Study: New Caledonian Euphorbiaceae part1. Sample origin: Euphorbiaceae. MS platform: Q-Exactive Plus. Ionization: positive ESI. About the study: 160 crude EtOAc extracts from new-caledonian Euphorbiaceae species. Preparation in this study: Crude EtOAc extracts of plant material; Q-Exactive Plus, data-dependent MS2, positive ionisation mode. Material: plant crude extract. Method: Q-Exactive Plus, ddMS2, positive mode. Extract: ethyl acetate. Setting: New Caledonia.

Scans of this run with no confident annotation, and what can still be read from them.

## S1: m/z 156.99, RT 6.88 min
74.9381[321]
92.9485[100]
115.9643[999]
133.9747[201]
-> Reads as inorganic or metal-containing ion.

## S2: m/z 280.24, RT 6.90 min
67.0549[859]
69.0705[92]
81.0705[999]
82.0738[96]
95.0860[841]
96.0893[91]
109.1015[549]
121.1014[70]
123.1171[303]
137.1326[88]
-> Small ions: 137.1326 C10H17+, 123.1171 C9H15+, 109.1015 C8H13+, 95.0860 C7H11+, 81.0705 C6H9+, 69.0705 C5H9+, 67.0549 C5H7+. Formula: undetermined. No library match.

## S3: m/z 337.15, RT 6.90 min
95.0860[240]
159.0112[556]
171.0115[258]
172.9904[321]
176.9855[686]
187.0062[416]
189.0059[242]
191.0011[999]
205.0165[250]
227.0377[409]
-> Small ions: 95.0860 C7H11+. Formula: undetermined. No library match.

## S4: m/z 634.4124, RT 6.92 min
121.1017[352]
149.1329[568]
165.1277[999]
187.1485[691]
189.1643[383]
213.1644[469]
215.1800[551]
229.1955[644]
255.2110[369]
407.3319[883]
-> Small ions: 149.1329 C11H17+. Formula: undetermined. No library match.

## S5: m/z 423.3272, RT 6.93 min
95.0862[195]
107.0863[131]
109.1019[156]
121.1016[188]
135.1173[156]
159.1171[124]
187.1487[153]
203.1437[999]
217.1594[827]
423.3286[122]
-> Small ions: 159.1171 C12H15+, 109.1019 C8H13+, 107.0863 C8H11+, 95.0862 C7H11+. Formula: undetermined. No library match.

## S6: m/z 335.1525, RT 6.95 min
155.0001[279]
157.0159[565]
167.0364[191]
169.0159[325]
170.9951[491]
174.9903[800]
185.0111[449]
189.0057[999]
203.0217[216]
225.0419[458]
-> Likely nickel adduct ion: NiC16H27N3O+.

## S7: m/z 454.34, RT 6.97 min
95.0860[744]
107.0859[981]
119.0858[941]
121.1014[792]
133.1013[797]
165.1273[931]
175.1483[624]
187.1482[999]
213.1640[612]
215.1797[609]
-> Tentatively CC(C)=C1CCC2(C)C1CCC1(C)C2C(=O)C=C2C3CC(C)(C(=O)O)CCC3(C)CCC21C or a related isomer (C30H44O3, [M+H]+). What was isolated is the M+1 isotope of that ion.

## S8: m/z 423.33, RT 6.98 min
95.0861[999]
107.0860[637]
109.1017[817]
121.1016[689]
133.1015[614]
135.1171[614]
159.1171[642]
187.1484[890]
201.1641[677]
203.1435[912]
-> Small ions: 159.1171 C12H15+, 109.1017 C8H13+, 107.0860 C8H11+, 95.0861 C7H11+. Formula: undetermined. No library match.

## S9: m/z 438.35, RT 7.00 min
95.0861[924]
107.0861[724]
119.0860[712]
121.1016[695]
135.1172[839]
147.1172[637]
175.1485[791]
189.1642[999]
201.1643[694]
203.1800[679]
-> Small ions: 147.1172 C11H15+, 119.0860 C9H11+, 107.0861 C8H11+, 95.0861 C7H11+. Formula: undetermined. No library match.

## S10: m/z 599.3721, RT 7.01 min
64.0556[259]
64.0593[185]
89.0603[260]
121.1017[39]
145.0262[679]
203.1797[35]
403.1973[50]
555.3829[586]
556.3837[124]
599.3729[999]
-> Small ions: 89.0603 C4H9O2+. Formula: undetermined. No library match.

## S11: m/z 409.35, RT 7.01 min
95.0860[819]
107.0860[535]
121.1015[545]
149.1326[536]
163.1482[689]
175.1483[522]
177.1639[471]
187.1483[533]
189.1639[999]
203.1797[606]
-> Small ions: 163.1482 C12H19+, 149.1326 C11H17+, 107.0860 C8H11+, 95.0860 C7H11+. Formula: undetermined. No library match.

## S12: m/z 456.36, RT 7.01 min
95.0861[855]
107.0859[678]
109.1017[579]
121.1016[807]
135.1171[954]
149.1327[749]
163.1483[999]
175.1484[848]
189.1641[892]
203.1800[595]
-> Small ions: 163.1483 C12H19+, 149.1327 C11H17+, 109.1017 C8H13+, 107.0859 C8H11+, 95.0861 C7H11+. Formula: undetermined. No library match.

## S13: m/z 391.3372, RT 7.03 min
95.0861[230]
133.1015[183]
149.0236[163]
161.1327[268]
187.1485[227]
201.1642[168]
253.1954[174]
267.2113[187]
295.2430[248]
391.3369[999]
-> Small ions: 161.1327 C12H17+, 95.0861 C7H11+. Formula: undetermined. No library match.

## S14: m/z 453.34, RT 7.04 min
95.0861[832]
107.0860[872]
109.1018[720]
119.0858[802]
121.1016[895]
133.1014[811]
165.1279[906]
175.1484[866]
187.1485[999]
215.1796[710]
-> Small ions: 165.1279 C11H17O+, 119.0858 C9H11+, 109.1018 C8H13+, 107.0860 C8H11+, 95.0861 C7H11+. Formula: undetermined. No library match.

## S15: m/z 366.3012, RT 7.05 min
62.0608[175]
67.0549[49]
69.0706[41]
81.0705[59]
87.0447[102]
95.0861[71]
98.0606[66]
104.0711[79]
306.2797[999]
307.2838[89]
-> Small ions: 104.0711 C4H10NO2+, 98.0606 C5H8NO+, 95.0861 C7H11+, 87.0447 C4H7O2+, 81.0705 C6H9+, 62.0608 C2H8NO+. Formula: undetermined. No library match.

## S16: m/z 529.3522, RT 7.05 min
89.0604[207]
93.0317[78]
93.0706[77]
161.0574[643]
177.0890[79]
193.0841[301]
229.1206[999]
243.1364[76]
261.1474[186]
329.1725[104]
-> Small ions: 93.0706 C7H9+, 89.0604 C4H9O2+. Formula: undetermined. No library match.

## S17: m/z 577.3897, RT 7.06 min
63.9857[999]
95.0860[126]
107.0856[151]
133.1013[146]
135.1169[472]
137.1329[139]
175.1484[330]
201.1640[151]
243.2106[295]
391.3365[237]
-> Small ions: 137.1329 C10H17+, 107.0856 C8H11+, 95.0860 C7H11+. Formula: undetermined. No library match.

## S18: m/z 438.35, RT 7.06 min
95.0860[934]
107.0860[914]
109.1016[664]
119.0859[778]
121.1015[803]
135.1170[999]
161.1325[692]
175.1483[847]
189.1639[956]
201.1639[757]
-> Small ions: 161.1325 C12H17+, 119.0859 C9H11+, 109.1016 C8H13+, 107.0860 C8H11+, 95.0860 C7H11+. Formula: undetermined. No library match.

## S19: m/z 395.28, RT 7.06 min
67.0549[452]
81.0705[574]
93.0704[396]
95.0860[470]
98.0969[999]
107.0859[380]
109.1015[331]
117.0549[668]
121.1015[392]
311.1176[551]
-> Small ions: 117.0549 C5H9O3+, 109.1015 C8H13+, 107.0859 C8H11+, 98.0969 C6H12N+, 95.0860 C7H11+, 93.0704 C7H9+, 81.0705 C6H9+, 67.0549 C5H7+. Formula: undetermined. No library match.

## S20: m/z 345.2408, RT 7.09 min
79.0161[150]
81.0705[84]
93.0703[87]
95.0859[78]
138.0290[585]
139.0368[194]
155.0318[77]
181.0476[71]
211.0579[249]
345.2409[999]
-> Small ions: 95.0859 C7H11+, 93.0703 C7H9+, 81.0705 C6H9+. Formula: undetermined. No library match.

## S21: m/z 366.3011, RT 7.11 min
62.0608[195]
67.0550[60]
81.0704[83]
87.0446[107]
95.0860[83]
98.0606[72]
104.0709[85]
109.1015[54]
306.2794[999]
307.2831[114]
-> Small ions: 109.1015 C8H13+, 104.0709 C4H10NO2+, 98.0606 C5H8NO+, 95.0860 C7H11+, 87.0446 C4H7O2+, 81.0704 C6H9+, 67.0550 C5H7+, 62.0608 C2H8NO+. Formula: undetermined. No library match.

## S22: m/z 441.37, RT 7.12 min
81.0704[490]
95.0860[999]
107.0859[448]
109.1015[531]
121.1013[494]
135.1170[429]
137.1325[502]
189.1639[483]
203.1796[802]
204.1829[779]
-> Small ions: 137.1325 C10H17+, 109.1015 C8H13+, 107.0859 C8H11+, 95.0860 C7H11+, 81.0704 C6H9+. Formula: undetermined. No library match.

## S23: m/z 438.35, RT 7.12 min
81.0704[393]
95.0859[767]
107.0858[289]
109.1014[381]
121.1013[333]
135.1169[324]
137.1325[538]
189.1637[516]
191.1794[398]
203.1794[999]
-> Small ions: 137.1325 C10H17+, 109.1014 C8H13+, 107.0858 C8H11+, 95.0859 C7H11+, 81.0704 C6H9+. Formula: undetermined. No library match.

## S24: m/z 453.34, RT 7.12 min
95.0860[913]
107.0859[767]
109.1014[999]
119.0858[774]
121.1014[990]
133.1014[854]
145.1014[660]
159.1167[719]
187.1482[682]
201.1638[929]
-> Small ions: 159.1167 C12H15+, 145.1014 C11H13+, 119.0858 C9H11+, 109.1014 C8H13+, 107.0859 C8H11+, 95.0860 C7H11+. Formula: undetermined. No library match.

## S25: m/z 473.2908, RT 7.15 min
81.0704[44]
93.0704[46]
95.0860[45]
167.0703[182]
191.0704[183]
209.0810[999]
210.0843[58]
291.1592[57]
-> Formula: undetermined. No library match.

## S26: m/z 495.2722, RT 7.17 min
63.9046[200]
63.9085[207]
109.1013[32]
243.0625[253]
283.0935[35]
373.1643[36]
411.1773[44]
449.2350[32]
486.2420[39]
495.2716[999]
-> Small ions: 109.1013 C8H13+. Formula: undetermined. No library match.

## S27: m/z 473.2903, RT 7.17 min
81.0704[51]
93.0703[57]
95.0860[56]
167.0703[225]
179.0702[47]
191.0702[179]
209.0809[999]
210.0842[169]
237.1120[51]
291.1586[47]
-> Small ions: 95.0860 C7H11+, 93.0703 C7H9+, 81.0704 C6H9+. Formula: undetermined. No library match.

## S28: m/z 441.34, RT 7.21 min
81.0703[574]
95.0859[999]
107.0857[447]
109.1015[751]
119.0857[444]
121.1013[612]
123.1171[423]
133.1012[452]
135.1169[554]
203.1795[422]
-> Small ions: 123.1171 C9H15+, 119.0857 C9H11+, 109.1015 C8H13+, 107.0857 C8H11+, 95.0859 C7H11+, 81.0703 C6H9+. Formula: undetermined. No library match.

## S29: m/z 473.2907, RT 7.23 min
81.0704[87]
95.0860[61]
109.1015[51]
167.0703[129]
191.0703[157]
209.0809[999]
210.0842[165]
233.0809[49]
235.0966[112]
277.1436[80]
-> Small ions: 109.1015 C8H13+, 95.0860 C7H11+, 81.0704 C6H9+. Formula: undetermined. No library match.

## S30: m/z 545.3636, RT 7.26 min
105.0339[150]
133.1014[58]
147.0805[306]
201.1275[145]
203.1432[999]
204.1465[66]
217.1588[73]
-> Formula: undetermined. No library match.
